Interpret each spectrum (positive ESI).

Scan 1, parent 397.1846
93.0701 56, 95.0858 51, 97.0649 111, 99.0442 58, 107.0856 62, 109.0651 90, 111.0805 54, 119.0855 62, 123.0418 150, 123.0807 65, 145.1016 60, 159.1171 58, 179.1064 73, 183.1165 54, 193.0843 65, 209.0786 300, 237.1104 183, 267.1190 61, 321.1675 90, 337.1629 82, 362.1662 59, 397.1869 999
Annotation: Neutral losses: C2H4O2 to 337.1629. Small ions: 159.1171 C12H15+, 145.1016 C11H13+, 119.0855 C9H11+, 111.0805 C7H11O+, 109.0651 C7H9O+, 107.0856 C8H11+, 99.0442 C5H7O2+, 97.0649 C6H9O+, 95.0858 C7H11+, 93.0701 C7H9+. RT 464 s.

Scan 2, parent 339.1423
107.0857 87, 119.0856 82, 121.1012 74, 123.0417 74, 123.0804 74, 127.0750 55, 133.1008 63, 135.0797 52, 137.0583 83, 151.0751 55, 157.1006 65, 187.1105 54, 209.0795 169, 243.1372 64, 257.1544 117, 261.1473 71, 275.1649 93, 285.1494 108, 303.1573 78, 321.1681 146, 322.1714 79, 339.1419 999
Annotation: Ion formula probably C15H24NaO7+. A better scan would help confirm this. RT 464 s.
Peaks: 107.0857 = C8H11+; 119.0856 = C9H11+; 121.1012 = C9H13+; 123.0417 = C5H8NaO2+; 127.0750 = C7H11O2+; 133.1008 = C10H13+; 135.0797 = C9H11O+; 137.0583 = C6H10NaO2+; 151.0751 = C9H11O2+ (loss of C6H13NaO5); 157.1006 = C12H13+ (loss of C3H11NaO7); 209.0795 = C9H14NaO4+ (loss of C6H10O3); 339.1419 = C15H24NaO7+ precursor

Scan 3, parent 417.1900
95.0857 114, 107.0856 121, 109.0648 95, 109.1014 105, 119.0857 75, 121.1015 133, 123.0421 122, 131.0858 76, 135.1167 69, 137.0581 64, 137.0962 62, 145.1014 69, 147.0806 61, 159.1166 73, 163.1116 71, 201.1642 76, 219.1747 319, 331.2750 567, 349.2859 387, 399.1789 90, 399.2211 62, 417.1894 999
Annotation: Ion formula probably C23H29O7+. This ion alone may not settle the call. RT 465 s.
Peaks: 95.0857 = C7H11+; 107.0856 = C8H11+; 109.0648 = C7H9O+; 109.1014 = C8H13+; 119.0857 = C9H11+; 121.1015 = C9H13+; 131.0858 = C10H11+; 135.1167 = C10H15+; 137.0962 = C9H13O+; 145.1014 = C11H13+; 147.0806 = C10H11O+; 159.1166 = C12H15+; 163.1116 = C11H15O+; 201.1642 = C15H21+; 219.1747 = C15H23O+ (loss of C8H6O6); 417.1894 = C23H29O7+ precursor

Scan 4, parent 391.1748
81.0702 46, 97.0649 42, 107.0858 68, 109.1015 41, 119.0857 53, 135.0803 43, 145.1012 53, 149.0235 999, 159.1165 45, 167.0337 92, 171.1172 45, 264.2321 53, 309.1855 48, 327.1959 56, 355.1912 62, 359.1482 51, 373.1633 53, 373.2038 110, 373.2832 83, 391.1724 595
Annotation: Candidate ion formulas, none certain: C21H27O7+, score 0.87. Top candidate: [M+H]+ of C21H26O7. Assuming C21H27O7+: fragments: 359.1482 C20H23O6+, 171.1172 C13H15+, 167.0337 C8H7O4+, 159.1165 C12H15+, 149.0235 C8H5O3+, 145.1012 C11H13+, 135.0803 C9H11O+, 119.0857 C9H11+, 109.1015 C8H13+, 107.0858 C8H11+, 97.0649 C6H9O+, 81.0702 C6H9+. RT 466 s.

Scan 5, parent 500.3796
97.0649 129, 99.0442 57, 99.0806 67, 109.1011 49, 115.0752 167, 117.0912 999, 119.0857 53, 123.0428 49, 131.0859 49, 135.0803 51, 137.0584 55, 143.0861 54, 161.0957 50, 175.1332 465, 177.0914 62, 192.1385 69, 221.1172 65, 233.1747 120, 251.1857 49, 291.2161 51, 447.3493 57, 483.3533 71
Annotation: [M+NH4]+ of C24H50O9, probably PPG (8), CC(O)COC(C)COC(C)COC(C)COC(C)COC(C)COC(C)COC(C)CO. RT 470 s.
Possible structures for C24H50O9 [M+NH4]+ (probability): 0.72 PPG (8), CC(O)COC(C)COC(C)COC(C)COC(C)COC(C)COC(C)COC(C)CO; 0.05 OCCCOCCCOCCCOCCCOCCCOCCCOCCCOCCCO; 0.04 CC(O)COC(C)COC(C)COC(C)COCC(C)OCC(C)OCC(C)OCC(C)O; 0.19 other
Peaks: 97.0649 = C6H9O+; 99.0442 = C5H7O2+; 99.0806 = C6H11O+; 109.1011 = C8H13+; 115.0752 = C6H11O2+; 117.0912 = C6H13O2+; 119.0857 = C9H11+; 131.0859 = C10H11+; 135.0803 = C9H11O+; 143.0861 = C11H11+; 161.0957 = C11H13O+; 175.1332 = C9H19O3+; 177.0914 = C11H13O2+; 192.1385 = C12H18NO+; 221.1172 = C13H17O3+; 233.1747 = C12H25O4+; 251.1857 = C12H27O5+; 483.3533 = C24H51O9+ (loss of NH3)

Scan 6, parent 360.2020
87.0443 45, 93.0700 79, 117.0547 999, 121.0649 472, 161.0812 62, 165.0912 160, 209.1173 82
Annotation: [M+NH4]+ of C17H26O7, probably COC(=O)COCCOCCOCCOCCOc1ccccc1. RT 470 s.
Possible structures for C17H26O7 [M+NH4]+ (probability): 0.72 COC(=O)COCCOCCOCCOCCOc1ccccc1; 0.28 other
Peaks: 87.0443 = C4H7O2+; 93.0700 = C7H9+; 117.0547 = C5H9O3+ from *CCOCC(=O)OC; 121.0649 = C8H9O+ from *CCOc1ccccc1; 161.0812 = C7H13O4+ from *CCOCCOCC(=O)OC; 165.0912 = C10H13O2+ from *CCOCCOc1ccccc1; 209.1173 = C12H17O3+ from *CCOCCOCCOc1ccccc1

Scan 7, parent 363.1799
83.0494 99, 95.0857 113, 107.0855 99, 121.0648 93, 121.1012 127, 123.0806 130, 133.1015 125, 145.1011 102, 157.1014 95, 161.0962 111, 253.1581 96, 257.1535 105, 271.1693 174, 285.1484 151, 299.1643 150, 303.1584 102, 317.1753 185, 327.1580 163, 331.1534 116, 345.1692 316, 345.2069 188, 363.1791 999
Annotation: Likely formula C20H26O6 ([M+H]+, ion C20H27O6+). RT 471 s.
Peaks: 83.0494 = C5H7O+; 95.0857 = C7H11+; 107.0855 = C8H11+; 121.0648 = C8H9O+; 121.1012 = C9H13+; 133.1015 = C10H13+; 145.1011 = C11H13+; 157.1014 = C12H13+; 161.0962 = C11H13O+; 253.1581 = C18H21O+ (loss of C2H6O5); 257.1535 = C17H21O2+ (loss of C3H6O4); 271.1693 = C18H23O2+ (loss of C2H4O4); 285.1484 = C18H21O3+ (loss of C2H6O3); 299.1643 = C19H23O3+ (loss of CH2O2 + H2O); 303.1584 = C18H23O4+ (loss of C2H4O2); 317.1753 = C19H25O4+ (loss of CH2O2); 331.1534 = C19H23O5+ (loss of CH4O); 345.1692 = C20H25O5+ (loss of H2O); 363.1791 = C20H27O6+ precursor

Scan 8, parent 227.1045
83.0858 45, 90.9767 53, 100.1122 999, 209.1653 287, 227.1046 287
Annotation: Composition C13H16NaO2+; not identified further. This ion alone may not settle the call. Some main peaks are unassigned, so the spectrum may be mixed. RT 472 s.

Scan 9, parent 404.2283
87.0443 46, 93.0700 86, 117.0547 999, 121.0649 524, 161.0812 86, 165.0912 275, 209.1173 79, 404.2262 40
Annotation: [M+NH4]+ of C19H30O8; best candidate, uncertain: COC(=O)COCCOCCOCCOCCOCCOc1ccccc1. RT 474 s.
Possible structures for C19H30O8 [M+NH4]+ (probability): 0.69 COC(=O)COCCOCCOCCOCCOCCOc1ccccc1; 0.31 other
Peaks: 87.0443 = C4H7O2+; 93.0700 = C7H9+; 117.0547 = C5H9O3+; 121.0649 = C8H9O+; 161.0812 = C7H13O4+; 165.0912 = C10H13O2+; 209.1173 = C12H17O3+ (loss of C7H17NO5); 404.2262 = C19H34NO8+ precursor

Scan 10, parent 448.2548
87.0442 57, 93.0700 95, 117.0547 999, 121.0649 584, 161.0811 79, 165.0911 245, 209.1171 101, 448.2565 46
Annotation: [M+NH4]+ of C21H34O9, probably COC(=O)COCCOCCOCCOCCOCCOCCOc1ccccc1. Class: Phenol ethers. RT 476 s.
Possible structures for C21H34O9 [M+NH4]+ (probability): 0.72 COC(=O)COCCOCCOCCOCCOCCOCCOc1ccccc1; 0.28 other
Peaks: 87.0442 = C4H7O2+; 93.0700 = C7H9+; 117.0547 = C5H9O3+ from *CCOCC(=O)OC; 121.0649 = C8H9O+ from *CCOc1ccccc1; 161.0811 = C7H13O4+ from *CCOCCOCC(=O)OC; 165.0911 = C10H13O2+ from *CCOCCOc1ccccc1; 209.1171 = C12H17O3+ from *CCOCCOCCOc1ccccc1; 448.2565 = C21H38NO9+ precursor

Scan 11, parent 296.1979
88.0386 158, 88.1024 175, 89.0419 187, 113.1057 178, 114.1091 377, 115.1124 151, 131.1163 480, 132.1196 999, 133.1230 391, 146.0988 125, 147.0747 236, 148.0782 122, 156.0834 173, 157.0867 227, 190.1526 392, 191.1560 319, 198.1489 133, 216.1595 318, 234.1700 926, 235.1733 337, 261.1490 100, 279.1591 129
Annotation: No confident match or formula. RT 477 s.

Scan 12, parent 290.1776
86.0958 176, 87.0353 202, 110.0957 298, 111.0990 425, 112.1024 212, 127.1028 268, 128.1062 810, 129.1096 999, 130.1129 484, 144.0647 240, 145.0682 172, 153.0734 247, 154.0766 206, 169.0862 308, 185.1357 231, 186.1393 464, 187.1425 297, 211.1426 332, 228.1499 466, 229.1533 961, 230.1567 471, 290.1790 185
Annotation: No confident match or formula. RT 477 s.

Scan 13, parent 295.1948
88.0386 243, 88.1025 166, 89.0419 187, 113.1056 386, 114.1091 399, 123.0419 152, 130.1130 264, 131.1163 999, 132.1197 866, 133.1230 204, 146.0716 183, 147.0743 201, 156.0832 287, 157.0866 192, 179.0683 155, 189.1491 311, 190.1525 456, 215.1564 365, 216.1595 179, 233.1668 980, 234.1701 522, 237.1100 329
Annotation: Not annotated. RT 478 s.

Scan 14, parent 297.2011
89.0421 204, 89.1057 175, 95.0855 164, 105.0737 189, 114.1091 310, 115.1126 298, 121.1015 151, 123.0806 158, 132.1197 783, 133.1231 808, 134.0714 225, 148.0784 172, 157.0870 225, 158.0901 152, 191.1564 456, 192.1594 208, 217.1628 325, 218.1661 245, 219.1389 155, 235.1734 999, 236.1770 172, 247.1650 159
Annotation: Small ions: 121.1015 C9H13+, 95.0855 C7H11+. RT 479 s.

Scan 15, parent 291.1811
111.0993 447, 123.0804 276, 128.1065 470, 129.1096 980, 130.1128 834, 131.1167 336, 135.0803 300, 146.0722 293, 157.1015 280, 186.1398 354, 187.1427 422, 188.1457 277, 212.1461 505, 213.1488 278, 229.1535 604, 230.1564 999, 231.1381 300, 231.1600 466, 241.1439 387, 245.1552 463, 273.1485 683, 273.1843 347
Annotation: No confident match or formula. RT 479 s.

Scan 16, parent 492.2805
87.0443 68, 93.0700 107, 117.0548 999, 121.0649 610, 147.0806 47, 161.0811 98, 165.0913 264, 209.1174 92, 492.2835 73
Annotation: [M+NH4]+ of C23H38O10; best candidate, uncertain: COC(=O)COCCOCCOCCOCCOCCOCCOCCOc1ccccc1. RT 480 s.
Possible structures for C23H38O10 [M+NH4]+ (probability): 0.64 COC(=O)COCCOCCOCCOCCOCCOCCOCCOc1ccccc1; 0.04 O=C(O)CCOCCOCCOCCOCCOCCOCCOCCOc1ccccc1; 0.32 other
Peaks: 87.0443 = C4H7O2+; 93.0700 = C7H9+; 117.0548 = C5H9O3+; 121.0649 = C8H9O+; 147.0806 = C10H11O+; 161.0811 = C7H13O4+; 165.0913 = C10H13O2+; 209.1174 = C12H17O3+; 492.2835 = C23H42NO10+ precursor

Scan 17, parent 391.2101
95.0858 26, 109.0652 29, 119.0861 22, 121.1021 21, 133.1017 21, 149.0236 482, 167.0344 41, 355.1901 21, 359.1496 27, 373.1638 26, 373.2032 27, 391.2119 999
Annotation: Likely formula C22H30O6 ([M+H]+, ion C22H31O6+). RT 480 s.
Peaks: 95.0858 = C7H11+; 109.0652 = C7H9O+; 119.0861 = C9H11+; 121.1021 = C9H13+; 133.1017 = C10H13+; 149.0236 = C8H5O3+; 167.0344 = C8H7O4+; 355.1901 = C22H27O4+ (loss of 2 H2O); 391.2119 = C22H31O6+ precursor

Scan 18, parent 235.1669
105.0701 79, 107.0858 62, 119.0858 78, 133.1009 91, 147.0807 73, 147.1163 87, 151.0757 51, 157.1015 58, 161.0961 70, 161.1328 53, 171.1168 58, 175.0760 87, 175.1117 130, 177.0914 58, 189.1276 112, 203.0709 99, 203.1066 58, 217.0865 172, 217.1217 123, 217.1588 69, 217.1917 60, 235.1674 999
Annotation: Small ions: 161.1328 C12H17+. RT 481 s.

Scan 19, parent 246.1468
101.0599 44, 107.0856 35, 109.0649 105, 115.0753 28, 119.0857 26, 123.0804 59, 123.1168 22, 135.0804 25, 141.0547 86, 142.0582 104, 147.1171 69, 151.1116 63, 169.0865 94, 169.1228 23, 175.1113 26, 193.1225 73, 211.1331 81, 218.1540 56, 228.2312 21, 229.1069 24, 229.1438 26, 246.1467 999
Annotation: Ion formula probably C13H21NNaO2+. RT 482 s.
Peaks: 101.0599 = C5H9O2+ (loss of C8H12NNa); 107.0856 = C8H11+ (loss of C5H10NNaO2); 109.0649 = C7H9O+ (loss of C6H12NNaO); 115.0753 = C6H11O2+ (loss of C7H10NNa); 119.0857 = C9H11+ (loss of C4H10NNaO2); 123.1168 = C9H15+ (loss of C4H6NNaO2); 135.0804 = C9H11O+ (loss of C4H10NNaO); 147.1171 = C11H15+ (loss of C2H6NNaO2); 151.1116 = C10H15O+ (loss of C3H6NNaO); 169.1228 = C10H17O2+ (loss of C3H4NNa); 175.1113 = C12H15O+ (loss of CH6NNaO); 193.1225 = C12H17O2+ (loss of CH4NNa); 229.1438 = C13H20NNaO+•; 246.1467 = C13H21NNaO2+ precursor

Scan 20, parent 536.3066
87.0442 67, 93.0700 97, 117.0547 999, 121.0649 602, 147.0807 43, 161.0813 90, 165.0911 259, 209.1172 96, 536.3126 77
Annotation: [M+NH4]+ of C25H42O11; best candidate, uncertain: COC(=O)COCCOCCOCCOCCOCCOCCOCCOCCOc1ccccc1. Class: Phenol ethers. RT 483 s.
Possible structures for C25H42O11 [M+NH4]+ (probability): 0.57 COC(=O)COCCOCCOCCOCCOCCOCCOCCOCCOc1ccccc1; 0.08 O=C(O)CCOCCOCCOCCOCCOCCOCCOCCOCCOc1ccccc1; 0.35 other
Peaks: 87.0442 = C4H7O2+; 93.0700 = C7H9+; 117.0547 = C5H9O3+; 121.0649 = C8H9O+; 147.0807 = C10H11O+; 161.0813 = C7H13O4+; 165.0911 = C10H13O2+; 209.1172 = C12H17O3+; 536.3126 = C25H46NO11+ precursor

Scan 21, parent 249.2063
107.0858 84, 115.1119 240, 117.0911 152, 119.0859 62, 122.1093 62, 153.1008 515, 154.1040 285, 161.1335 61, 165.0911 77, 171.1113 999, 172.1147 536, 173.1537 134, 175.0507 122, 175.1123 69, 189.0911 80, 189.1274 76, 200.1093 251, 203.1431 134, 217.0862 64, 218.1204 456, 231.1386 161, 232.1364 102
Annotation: Composition C13H29O4+; not identified further. A better scan would help confirm this. Some main peaks are unassigned, so the spectrum may be mixed. RT 485 s.

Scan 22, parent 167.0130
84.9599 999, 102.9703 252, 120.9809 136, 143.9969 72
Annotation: Likely inorganic or metal-containing ion. RT 485 s.

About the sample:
Source given for the study: environmental samples
Mass spectrometer: Q Exactive
Setting: dark incubation experiment
Extract: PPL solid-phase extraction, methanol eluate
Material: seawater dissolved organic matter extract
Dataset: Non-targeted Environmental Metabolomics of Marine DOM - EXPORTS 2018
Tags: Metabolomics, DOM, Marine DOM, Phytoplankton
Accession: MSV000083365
